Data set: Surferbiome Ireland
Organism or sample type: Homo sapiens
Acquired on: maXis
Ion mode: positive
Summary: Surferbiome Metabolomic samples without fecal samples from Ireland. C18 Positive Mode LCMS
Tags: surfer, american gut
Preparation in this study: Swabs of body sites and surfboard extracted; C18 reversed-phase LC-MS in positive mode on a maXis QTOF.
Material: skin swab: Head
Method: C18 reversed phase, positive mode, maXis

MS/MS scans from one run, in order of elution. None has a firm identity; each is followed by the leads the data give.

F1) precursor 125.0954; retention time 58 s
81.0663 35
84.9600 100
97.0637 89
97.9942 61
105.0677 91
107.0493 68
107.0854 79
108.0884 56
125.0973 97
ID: The ion is C8H13O+. This scan alone may not settle the call.

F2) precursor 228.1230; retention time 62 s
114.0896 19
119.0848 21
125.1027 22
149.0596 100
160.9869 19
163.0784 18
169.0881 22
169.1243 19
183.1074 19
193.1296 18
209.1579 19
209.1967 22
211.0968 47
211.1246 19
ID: Tentative composition C11H18NO4+. Much of the strong signal is not assigned to this ion.

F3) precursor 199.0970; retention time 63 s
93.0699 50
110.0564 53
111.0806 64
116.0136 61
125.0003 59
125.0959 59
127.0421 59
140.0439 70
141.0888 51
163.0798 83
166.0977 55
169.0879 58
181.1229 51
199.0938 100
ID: Mass differences fit C2H2O3 to 125.0959. Low-mass fragments fit 93.0699 C7H9+.
